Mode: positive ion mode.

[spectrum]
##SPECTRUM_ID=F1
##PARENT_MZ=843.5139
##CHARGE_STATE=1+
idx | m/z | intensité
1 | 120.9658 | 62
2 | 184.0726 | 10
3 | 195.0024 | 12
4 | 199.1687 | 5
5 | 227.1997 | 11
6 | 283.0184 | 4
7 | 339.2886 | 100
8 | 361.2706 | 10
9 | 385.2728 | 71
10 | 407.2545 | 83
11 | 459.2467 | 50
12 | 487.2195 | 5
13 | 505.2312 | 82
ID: Ion C46H77NaO10P+, likely [M+Na]+ of C46H77O10P; structure open. Retention 2750 s.
Peak formulas, by exact mass: 195.0024 = C3H9NaO6P+; 199.1687 = C12H23O2+; 227.1997 = C14H27O2+

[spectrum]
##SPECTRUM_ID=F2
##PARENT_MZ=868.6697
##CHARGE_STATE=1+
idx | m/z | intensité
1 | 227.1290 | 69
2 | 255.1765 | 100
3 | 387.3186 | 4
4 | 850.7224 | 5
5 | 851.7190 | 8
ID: The ion is C46H94NO13+. A better scan would help confirm this. Retention 2757 s.

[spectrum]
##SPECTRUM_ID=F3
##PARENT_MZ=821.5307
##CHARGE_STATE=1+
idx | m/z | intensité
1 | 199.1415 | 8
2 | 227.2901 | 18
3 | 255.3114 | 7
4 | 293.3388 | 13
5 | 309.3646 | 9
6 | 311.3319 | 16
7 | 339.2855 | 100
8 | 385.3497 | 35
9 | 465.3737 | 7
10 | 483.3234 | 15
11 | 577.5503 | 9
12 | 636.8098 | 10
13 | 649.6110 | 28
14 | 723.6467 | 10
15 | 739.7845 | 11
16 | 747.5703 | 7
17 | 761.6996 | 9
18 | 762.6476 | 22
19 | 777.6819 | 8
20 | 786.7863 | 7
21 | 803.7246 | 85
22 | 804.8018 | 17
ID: Ion formula probably C46H78O10P+. Much of the strong signal is not assigned to this ion. Retention 2767 s.

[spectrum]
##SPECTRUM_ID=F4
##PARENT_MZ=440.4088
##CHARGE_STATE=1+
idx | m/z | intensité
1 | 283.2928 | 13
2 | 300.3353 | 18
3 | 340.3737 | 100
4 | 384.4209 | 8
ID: The ion is C27H54NO3+. A better scan would help confirm this. Much of the strong signal is not assigned to this ion. Retention 2774 s.

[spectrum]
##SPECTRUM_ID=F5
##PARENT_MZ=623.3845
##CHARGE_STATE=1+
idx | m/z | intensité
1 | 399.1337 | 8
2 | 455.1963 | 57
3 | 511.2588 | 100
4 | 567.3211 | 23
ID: Formula candidates: C45H51O2+ 0.15. Losses from the precursor: C4H8 to 567.3211. Retention 2777 s.

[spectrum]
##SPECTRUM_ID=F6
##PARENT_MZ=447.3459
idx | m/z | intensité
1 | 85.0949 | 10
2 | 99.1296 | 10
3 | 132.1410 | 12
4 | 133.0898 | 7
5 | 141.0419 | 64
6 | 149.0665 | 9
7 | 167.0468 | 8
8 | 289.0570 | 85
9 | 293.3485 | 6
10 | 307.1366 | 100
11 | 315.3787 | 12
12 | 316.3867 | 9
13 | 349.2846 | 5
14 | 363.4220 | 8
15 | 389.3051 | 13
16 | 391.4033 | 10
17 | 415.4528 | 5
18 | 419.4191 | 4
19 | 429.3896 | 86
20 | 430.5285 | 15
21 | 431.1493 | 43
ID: Ion formula probably C28H47O4+. A better scan would help confirm this. Much of the strong signal is not assigned to this ion. Retention 2782 s.

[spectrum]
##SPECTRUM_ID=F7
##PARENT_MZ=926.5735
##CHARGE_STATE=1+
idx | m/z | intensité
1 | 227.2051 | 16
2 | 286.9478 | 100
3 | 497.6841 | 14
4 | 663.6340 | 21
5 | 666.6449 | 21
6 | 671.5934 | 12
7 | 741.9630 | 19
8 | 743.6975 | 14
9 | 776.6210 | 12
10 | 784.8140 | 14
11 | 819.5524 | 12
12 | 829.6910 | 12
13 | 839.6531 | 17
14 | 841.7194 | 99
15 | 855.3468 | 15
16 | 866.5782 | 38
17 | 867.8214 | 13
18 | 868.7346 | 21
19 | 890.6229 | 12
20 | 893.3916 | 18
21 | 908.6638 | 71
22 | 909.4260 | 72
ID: Ion formula probably C49H85NO13P+. Much of the strong signal is not assigned to this ion. Retention 2784 s.

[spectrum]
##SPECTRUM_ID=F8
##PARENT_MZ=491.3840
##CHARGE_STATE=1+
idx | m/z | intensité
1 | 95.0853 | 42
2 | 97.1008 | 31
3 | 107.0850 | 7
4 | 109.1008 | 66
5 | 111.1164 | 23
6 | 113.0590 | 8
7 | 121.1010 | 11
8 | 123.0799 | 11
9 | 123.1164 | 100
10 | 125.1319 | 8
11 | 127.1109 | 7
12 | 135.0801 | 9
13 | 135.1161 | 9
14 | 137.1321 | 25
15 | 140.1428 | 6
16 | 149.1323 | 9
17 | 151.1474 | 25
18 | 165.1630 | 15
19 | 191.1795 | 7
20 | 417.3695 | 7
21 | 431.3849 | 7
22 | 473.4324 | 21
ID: Formula candidates: C29H51N2O4+ 0.22; C34H51O2+ 0.09. Small ions: 149.1323 C11H17+, 140.1428 C9H18N+, 137.1321 C10H17+, 125.1319 C9H17+, 123.1164 C9H15+, 121.1010 C9H13+, 111.1164 C8H15+, 109.1008 C8H13+, 107.0850 C8H11+, 97.1008 C7H13+, 95.0853 C7H11+. Retention 2786 s.

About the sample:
Species: Homo sapiens
Mass spectrometer: LTQ Orbitrap Velos
Study design: Lipidomics of primary human lung fibroblasts infected with recombinant MERS coronavirus (icMERS-CoV) or mock-infected, sampled over a 0 to 48 h time course. The design aims to capture host lipid responses to infection.
Material: primary lung fibroblasts
Treatment: icMERS-CoV infection
Time: 24 h
Method: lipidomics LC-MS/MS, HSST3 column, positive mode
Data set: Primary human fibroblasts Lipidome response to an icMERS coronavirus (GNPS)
